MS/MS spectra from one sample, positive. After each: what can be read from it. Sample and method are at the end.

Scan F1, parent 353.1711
353.172 100 C17H25N2O6+ (precursor)
219.113 17 C12H15N2O2+ (loss of C5H10O4)
335.160 8 C17H23N2O5+ (loss of H2O)
335.122 5
321.108 2
289.111 2
307.126 2
201.105 2
243.103 1 C15H15O3+ (loss of C2H10N2O3)
303.136 1
317.109 1
317.146 1
321.148 1
229.087 1 C14H13O3+ (loss of C3H12N2O3)
336.147 1
303.103 1
290.103 1 C15H16NO5+ (loss of C2H9NO)
261.117 1
157.101 1 C12H13+ (loss of C5H12N2O6)
275.104 1
99.044 1 C5H7O2+
307.166 1 C16H23N2O4+ (loss of CH2O2)
109.065 1 C7H9O+
215.107 1 C14H15O2+ (loss of C3H10N2O4)
276.087 1 C14H14NO5+ (loss of C3H11NO)
173.096 1 C12H13O+ (loss of C5H12N2O5)
318.098 1
121.065 1 C8H9O+
-> Best ion formula, uncertain: C17H25N2O6+. A better scan would help confirm this. Retention 3.1 min.
Candidates for C17H24N2O6 [M+H]+, with the chance of each: CCn1c(=O)c(=O)n(CC(O)C(O)C(O)CO)c2cc(C)c(C)cc21: 0.16; COC(=O)CCN(CCOC(C)=O)c1cc(NC(C)=O)ccc1OC: 0.05; none of these: 0.79

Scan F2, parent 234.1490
234.149 100 C14H20NO2+ (precursor)
216.102 4
188.003 4
188.106 2 C12H14NO+ (loss of C2H6O)
104.071 2 C4H10NO2+ (loss of C10H10)
202.123 2 C13H16NO+ (loss of CH4O)
174.127 1
152.071 1 C8H10NO2+ (loss of C6H10)
216.139 1 C14H18NO+ (loss of H2O)
202.106 1
146.096 1 C10H12N+ (loss of C4H8O2)
188.144 1 C13H18N+ (loss of CH2O2)
110.060 1 C6H8NO+ (loss of C8H12O)
199.097 1
160.112 1 C11H14N+ (loss of C3H6O2)
206.118 1 C12H16NO2+ (loss of C2H4)
106.023 1
216.121 1
174.091 1 C11H12NO+ (loss of C3H8O)
101.060 1 C5H9O2+ (loss of C9H11N)
188.071 1
160.076 1 C10H10NO+ (loss of C4H10O)
109.065 1 C7H9O+ (loss of C7H11NO)
93.070 1 C7H9+ (loss of C7H11NO2)
77.006 1
161.120 1 C11H15N+•
142.086 1 C7H12NO2+ (loss of C7H8)
95.049 1 C6H7O+ (loss of C8H13NO)
-> Best ion formula, uncertain: C14H20NO2+. Retention 3.2 min.

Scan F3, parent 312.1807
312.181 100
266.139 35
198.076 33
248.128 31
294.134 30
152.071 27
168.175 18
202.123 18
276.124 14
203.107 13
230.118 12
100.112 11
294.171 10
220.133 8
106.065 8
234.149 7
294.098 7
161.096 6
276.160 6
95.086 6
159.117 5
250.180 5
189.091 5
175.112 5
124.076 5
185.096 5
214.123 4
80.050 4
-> Probably not a sample metabolite as such: calcium adduct ion, CaC10H30N3O5+. Retention 3.3 min.

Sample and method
Source given for the study: environmental samples
Instrument: Q Exactive
This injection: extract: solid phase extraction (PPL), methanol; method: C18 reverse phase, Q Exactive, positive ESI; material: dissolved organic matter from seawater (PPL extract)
Study: Lab ETNP 2017 and 2018
Keywords: DOM, marine metabolomes
